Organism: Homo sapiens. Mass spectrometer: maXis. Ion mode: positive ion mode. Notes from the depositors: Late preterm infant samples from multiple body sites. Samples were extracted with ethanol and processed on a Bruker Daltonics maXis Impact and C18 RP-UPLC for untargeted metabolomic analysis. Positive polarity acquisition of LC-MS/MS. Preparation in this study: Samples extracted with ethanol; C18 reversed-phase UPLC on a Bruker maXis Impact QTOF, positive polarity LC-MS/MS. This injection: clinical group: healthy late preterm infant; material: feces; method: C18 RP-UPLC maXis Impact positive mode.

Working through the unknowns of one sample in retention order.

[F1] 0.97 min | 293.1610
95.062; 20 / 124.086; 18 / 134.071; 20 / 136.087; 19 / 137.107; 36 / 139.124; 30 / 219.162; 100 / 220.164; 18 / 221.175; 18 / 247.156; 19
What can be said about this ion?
Ion formula C14H21N4O3+; adduct and structure open. A better scan would help confirm this.

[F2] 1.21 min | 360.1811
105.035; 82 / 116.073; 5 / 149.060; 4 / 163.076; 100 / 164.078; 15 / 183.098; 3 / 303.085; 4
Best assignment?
[M+NH4]+ of C20H22O5; best candidate, uncertain: Di(propylene glycol) dibenzoate, CC(COCC(C)OC(=O)c1ccccc1)OC(=O)c1ccccc1. Likely class: Benzene and substituted derivatives.
Structure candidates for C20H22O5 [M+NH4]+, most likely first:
  Di(propylene glycol) dibenzoate, CC(COCC(C)OC(=O)c1ccccc1)OC(=O)c1ccccc1: 0.63
  2-(2-benzoyloxypropoxy)propyl benzoate, CC(COC(=O)c1ccccc1)OCC(C)OC(=O)c1ccccc1: 0.14
  2-(1-benzoyloxypropan-2-yloxy)propyl benzoate, CC(COC(=O)c1ccccc1)OC(C)COC(=O)c1ccccc1: 0.06
  3-(3-benzoyloxypropoxy)propyl benzoate, O=C(OCCCOCCCOC(=O)c1ccccc1)c1ccccc1: 0.04
  not listed: 0.13

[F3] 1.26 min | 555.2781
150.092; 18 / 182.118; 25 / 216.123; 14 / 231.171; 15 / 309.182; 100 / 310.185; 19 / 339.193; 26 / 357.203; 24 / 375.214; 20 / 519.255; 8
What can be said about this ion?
Ranked ion formulas (unconfirmed): C23H43N2O13+, score 0.12. Mass differences fit C6H12O6 to 375.214, C12H20O10 to 231.171.

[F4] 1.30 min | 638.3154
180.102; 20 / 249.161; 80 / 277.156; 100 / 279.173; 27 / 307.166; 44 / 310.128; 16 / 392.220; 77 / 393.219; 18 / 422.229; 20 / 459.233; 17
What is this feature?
Ranked ion formulas (unconfirmed): C32H48NO12+, score 0.10.

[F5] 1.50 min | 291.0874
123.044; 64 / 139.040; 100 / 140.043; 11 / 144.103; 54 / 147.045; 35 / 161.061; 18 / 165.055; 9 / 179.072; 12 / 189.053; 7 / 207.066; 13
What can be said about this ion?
Likely epicatechin, Oc1cc(O)c2c(c1)OC(c1ccc(O)c(O)c1)C(O)C2 (C15H14O6, [M+H]+). Likely class: Flavonoids.
Structure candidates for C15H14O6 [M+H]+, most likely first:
  epicatechin, Oc1cc(O)c2c(c1)OC(c1ccc(O)c(O)c1)C(O)C2: 0.80
  not listed: 0.20

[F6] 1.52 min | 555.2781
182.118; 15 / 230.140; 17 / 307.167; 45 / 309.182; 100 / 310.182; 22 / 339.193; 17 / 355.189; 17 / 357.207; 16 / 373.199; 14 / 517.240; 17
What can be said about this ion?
Ranked ion formulas (unconfirmed): C23H43N2O13+, score 0.11.

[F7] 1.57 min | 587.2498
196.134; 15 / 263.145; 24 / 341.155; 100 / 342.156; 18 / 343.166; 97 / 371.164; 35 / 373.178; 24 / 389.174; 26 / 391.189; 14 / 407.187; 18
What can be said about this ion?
Ranked ion formulas (unconfirmed): C32H35N4O7+, score 0.11. Mass differences fit C6H12O6 to 407.187, C12H20O10 to 263.145.

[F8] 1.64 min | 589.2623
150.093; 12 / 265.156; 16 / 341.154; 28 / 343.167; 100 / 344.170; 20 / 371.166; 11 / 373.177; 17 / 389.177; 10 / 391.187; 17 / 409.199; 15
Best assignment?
Ranked ion formulas (unconfirmed): C26H41N2O13+, score 0.17. Mass differences fit C6H12O6 to 409.199, C12H20O10 to 265.156.

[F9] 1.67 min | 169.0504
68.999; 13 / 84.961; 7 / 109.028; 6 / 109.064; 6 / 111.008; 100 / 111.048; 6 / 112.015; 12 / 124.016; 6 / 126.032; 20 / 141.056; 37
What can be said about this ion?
Peaks explained: 141.056 C7H9O3+, 111.008 C5H3O3+, 109.028 C6H5O2+, 68.999 C3HO2+. [M+H]+ of C8H8O4; best candidate, uncertain: 2,6-Dimethoxyquinone, COC1=CC(=O)C=C(OC)C1=O. Likely class: Organooxygen compounds.
Structure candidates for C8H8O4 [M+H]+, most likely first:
  2,6-Dimethoxyquinone, COC1=CC(=O)C=C(OC)C1=O: 0.60
  2,5-Dimethoxy-1,4-benzoquinone, COC1=CC(=O)C(OC)=CC1=O: 0.14
  4,5-dimethoxycyclohexa-3,5-diene-1,2-dione, COC1=CC(=O)C(=O)C=C1OC: 0.05
  3,5-dimethoxycyclohexa-3,5-diene-1,2-dione, COC1=CC(=O)C(=O)C(OC)=C1: 0.04
  not listed: 0.17

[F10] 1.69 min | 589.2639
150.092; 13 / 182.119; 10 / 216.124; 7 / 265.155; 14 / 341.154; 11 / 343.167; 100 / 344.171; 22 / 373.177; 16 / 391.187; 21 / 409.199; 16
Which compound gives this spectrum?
Fragment formulas: 409.199 C20H29N2O7+, 265.155 C14H21N2O3+. Tentative composition C26H41N2O13+.

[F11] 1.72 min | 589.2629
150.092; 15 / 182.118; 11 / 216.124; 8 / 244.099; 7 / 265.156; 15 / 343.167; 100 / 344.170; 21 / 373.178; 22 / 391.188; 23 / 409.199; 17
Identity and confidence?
Assigned ions: 409.199 C20H29N2O7+, 265.156 C14H21N2O3+, 150.092 C9H12NO+. Tentative composition C26H41N2O13+.

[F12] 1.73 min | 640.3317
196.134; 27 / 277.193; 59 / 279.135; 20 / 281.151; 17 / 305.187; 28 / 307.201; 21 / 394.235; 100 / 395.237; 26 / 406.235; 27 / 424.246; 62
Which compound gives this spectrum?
Ranked ion formulas (unconfirmed): C32H50NO12+, score 0.53.

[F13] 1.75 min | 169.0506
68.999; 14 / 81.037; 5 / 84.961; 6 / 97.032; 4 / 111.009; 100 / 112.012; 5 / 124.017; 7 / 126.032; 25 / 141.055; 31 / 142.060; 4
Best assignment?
Assigned ions: 141.055 C7H9O3+, 111.009 C5H3O3+, 68.999 C3HO2+. [M+H]+ of C8H8O4; best candidate, uncertain: 2,6-Dimethoxyquinone, COC1=CC(=O)C=C(OC)C1=O. Likely class: Organooxygen compounds.
Structure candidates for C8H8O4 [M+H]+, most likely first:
  2,6-Dimethoxyquinone, COC1=CC(=O)C=C(OC)C1=O: 0.60
  2,5-Dimethoxy-1,4-benzoquinone, COC1=CC(=O)C(OC)=CC1=O: 0.14
  4,5-dimethoxycyclohexa-3,5-diene-1,2-dione, COC1=CC(=O)C(=O)C=C1OC: 0.05
  3,5-dimethoxycyclohexa-3,5-diene-1,2-dione, COC1=CC(=O)C(=O)C(OC)=C1: 0.04
  not listed: 0.17

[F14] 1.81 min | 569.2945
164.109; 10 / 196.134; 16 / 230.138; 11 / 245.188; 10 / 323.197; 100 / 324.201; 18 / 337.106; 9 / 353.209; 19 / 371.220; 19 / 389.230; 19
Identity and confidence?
Mass differences fit C6H12O6 to 389.230, C12H20O10 to 245.188.

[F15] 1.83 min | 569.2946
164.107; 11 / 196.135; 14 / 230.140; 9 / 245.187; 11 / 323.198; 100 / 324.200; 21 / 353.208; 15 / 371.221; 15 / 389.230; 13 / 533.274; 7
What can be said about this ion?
Mass differences fit C6H12O6 to 389.230, C12H20O10 to 245.187.

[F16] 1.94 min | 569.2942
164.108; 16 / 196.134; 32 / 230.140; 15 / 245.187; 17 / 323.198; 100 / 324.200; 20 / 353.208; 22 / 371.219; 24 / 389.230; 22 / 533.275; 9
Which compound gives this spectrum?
Mass differences fit C6H12O6 to 389.230, C12H20O10 to 245.187.

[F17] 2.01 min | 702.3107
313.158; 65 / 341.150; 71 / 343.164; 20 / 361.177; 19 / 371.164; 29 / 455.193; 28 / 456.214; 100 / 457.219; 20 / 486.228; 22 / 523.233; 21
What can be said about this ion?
Ranked ion formulas (unconfirmed): C43H44NO8+, score 0.11; C36H48NO13+, score 0.09.

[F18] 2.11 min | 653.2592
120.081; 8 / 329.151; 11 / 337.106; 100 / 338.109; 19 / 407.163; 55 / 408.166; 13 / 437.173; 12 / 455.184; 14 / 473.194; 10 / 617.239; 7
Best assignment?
Ranked ion formulas (unconfirmed): C30H41N2O14+, score 0.15. Mass differences fit C6H12O6 to 473.194, C12H20O10 to 329.151.

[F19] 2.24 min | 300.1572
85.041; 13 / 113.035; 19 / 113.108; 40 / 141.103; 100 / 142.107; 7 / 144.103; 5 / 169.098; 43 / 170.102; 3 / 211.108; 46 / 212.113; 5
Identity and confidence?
Main product ions: 211.108 C10H15N2O3+, 169.098 C8H13N2O2+, 141.103 C7H13N2O+, 113.108 C6H13N2+, 113.035 C4H5N2O2+, 85.041 C3H5N2O+. Likely formula C13H21N3O5 ([M+H]+, ion C13H22N3O5+). Likely class: Carboxylic acids and derivatives.

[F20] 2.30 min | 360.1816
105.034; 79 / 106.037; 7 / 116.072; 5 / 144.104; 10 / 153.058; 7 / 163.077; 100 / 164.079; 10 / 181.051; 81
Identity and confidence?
Assigned ions: 181.051 C9H9O4+, 163.077 C10H11O2+, 105.034 C7H5O+. [M+NH4]+ of C20H22O5; best candidate, uncertain: Di(propylene glycol) dibenzoate, CC(COCC(C)OC(=O)c1ccccc1)OC(=O)c1ccccc1. Likely class: Benzene and substituted derivatives.
Structure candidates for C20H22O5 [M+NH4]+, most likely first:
  Di(propylene glycol) dibenzoate, CC(COCC(C)OC(=O)c1ccccc1)OC(=O)c1ccccc1: 0.60
  2-(2-benzoyloxypropoxy)propyl benzoate, CC(COC(=O)c1ccccc1)OCC(C)OC(=O)c1ccccc1: 0.14
  2-(1-benzoyloxypropan-2-yloxy)propyl benzoate, CC(COC(=O)c1ccccc1)OC(C)COC(=O)c1ccccc1: 0.06
  3-(3-benzoyloxypropoxy)propyl benzoate, O=C(OCCCOCCCOC(=O)c1ccccc1)c1ccccc1: 0.04
  not listed: 0.16

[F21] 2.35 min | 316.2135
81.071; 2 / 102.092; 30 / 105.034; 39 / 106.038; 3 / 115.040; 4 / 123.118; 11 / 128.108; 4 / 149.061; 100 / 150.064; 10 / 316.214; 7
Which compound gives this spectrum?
Likely formula C16H29NO5 ([M+H]+, ion C16H30NO5+). A better scan would help confirm this.
Structure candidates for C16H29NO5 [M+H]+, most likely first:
  COC(=O)CCC(=O)OCCN1C(C)(C)CC(O)CC1(C)C: 0.09
  CC1(C)CC(OC(=O)CCCC(=O)O)CC(C)(C)N1CCO (in silico): 0.03
  not listed: 0.88

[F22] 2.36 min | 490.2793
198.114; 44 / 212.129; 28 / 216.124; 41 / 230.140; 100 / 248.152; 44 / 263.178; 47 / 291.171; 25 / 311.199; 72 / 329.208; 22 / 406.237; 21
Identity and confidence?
Fragments: 311.199 C16H27N2O4+, 230.140 C11H20NO4+. Likely formula C22H39N3O9 ([M+H]+, ion C22H40N3O9+).

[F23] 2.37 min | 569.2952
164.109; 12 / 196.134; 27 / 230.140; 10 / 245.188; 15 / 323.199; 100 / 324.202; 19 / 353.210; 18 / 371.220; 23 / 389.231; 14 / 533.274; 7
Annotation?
Mass differences fit C6H12O6 to 389.231, C12H20O10 to 245.188.

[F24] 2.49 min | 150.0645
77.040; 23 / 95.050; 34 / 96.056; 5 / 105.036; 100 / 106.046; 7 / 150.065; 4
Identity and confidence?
Peaks explained: 95.050 C6H7O+, 77.040 C6H5+. Likely formula C7H7N3O ([M+H]+, ion C7H8N3O+). Some main peaks are unassigned, so the spectrum may be mixed.

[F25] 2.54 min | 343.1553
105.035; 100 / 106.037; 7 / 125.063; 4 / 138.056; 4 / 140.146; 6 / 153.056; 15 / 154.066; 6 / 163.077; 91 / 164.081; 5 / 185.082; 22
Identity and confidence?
Peaks explained: 185.082 C9H13O4+, 163.077 C10H11O2+, 153.056 C8H9O3+, 105.035 C7H5O+. [M+H]+ of C20H22O5; best candidate, uncertain: Di(propylene glycol) dibenzoate, CC(COCC(C)OC(=O)c1ccccc1)OC(=O)c1ccccc1. Likely class: Benzene and substituted derivatives.
Structure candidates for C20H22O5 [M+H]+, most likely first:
  Di(propylene glycol) dibenzoate, CC(COCC(C)OC(=O)c1ccccc1)OC(=O)c1ccccc1: 0.58
  2-(2-benzoyloxypropoxy)propyl benzoate, CC(COC(=O)c1ccccc1)OCC(C)OC(=O)c1ccccc1: 0.11
  3-(3-benzoyloxypropoxy)propyl benzoate, O=C(OCCCOCCCOC(=O)c1ccccc1)c1ccccc1: 0.10
  2-(1-benzoyloxypropan-2-yloxy)propyl benzoate, CC(COC(=O)c1ccccc1)OC(C)COC(=O)c1ccccc1: 0.09
  not listed: 0.12

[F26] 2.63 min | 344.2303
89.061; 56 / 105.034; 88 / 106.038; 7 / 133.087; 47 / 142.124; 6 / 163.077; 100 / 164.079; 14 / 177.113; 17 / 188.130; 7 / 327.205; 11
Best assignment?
Fragment formulas: 163.077 C10H11O2+, 105.034 C7H5O+. Likely heptaethylene glycol, OCCOCCOCCOCCOCCOCCOCCO (C14H30O8, [M+NH4]+). Likely class: Organooxygen compounds.
Structure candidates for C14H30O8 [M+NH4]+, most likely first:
  heptaethylene glycol, OCCOCCOCCOCCOCCOCCOCCO: 0.88
  not listed: 0.12

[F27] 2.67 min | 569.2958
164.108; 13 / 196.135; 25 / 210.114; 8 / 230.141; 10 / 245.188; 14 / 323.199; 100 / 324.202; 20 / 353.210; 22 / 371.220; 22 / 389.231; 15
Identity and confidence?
Ranked ion formulas (unconfirmed): C30H41N4O7+, score 0.10. Mass differences fit C6H12O6 to 389.231, C12H20O10 to 245.188.

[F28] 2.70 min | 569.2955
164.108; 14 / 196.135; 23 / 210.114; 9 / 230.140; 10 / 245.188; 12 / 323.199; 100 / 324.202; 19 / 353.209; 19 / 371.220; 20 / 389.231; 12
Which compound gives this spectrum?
Mass differences fit C6H12O6 to 389.231, C12H20O10 to 245.188.

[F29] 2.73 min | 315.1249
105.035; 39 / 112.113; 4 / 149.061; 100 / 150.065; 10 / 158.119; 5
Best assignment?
Fragment formulas: 149.061 C9H9O2+, 105.035 C7H5O+. [M+H]+ of C18H18O5; probably Diethylene glycol dibenzoate, O=C(OCCOCCOC(=O)c1ccccc1)c1ccccc1 or a near isomer.
Structure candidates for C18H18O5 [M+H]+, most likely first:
  Diethylene glycol dibenzoate, O=C(OCCOCCOC(=O)c1ccccc1)c1ccccc1: 0.48
  not listed: 0.52

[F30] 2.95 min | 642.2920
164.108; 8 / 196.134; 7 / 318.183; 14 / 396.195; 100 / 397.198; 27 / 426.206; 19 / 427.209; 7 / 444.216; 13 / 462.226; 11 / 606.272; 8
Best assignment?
Fragments: 606.272 C29H40N3O11+, 318.183 C17H24N3O3+, 196.134 C11H18NO2+, 164.108 C10H14NO+. Tentative composition C29H44N3O13+.

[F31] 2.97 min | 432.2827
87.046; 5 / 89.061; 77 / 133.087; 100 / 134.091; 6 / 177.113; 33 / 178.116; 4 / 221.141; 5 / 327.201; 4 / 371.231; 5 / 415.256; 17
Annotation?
Main product ions: 415.256 C18H39O10+, 221.141 C10H21O5+, 177.113 C8H17O4+, 133.087 C6H13O3+, 89.061 C4H9O2+, 87.046 C4H7O2+. Likely Nonaethylene glycol, OCCOCCOCCOCCOCCOCCOCCOCCOCCO (C18H38O10, [M+NH4]+). Likely class: Organooxygen compounds.
Structure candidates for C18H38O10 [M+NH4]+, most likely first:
  Nonaethylene glycol, OCCOCCOCCOCCOCCOCCOCCOCCOCCO: 0.87
  not listed: 0.13

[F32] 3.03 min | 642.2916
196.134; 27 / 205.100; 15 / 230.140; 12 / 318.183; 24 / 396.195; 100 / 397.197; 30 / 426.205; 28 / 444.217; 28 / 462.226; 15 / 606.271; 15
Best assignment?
Peaks explained: 606.271 C29H40N3O11+, 318.183 C17H24N3O3+, 230.140 C11H20NO4+, 205.100 C11H13N2O2+, 196.134 C11H18NO2+. Tentative composition C29H44N3O13+.

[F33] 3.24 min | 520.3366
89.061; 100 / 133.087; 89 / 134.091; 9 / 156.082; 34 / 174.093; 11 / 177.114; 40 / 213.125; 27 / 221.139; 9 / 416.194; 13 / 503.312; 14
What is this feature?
Main product ions: 503.312 C22H47O12+, 177.114 C8H17O4+, 174.093 C11H12NO+, 156.082 C11H10N+, 133.087 C6H13O3+, 89.061 C4H9O2+. Tentative composition C22H50NO12+. Likely class: Organooxygen compounds.

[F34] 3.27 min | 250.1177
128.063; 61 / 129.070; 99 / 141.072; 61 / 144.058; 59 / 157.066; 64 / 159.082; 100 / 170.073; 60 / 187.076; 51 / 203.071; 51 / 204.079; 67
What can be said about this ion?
Tentative composition C14H17O4+. The selected precursor is its M+1 isotope peak.
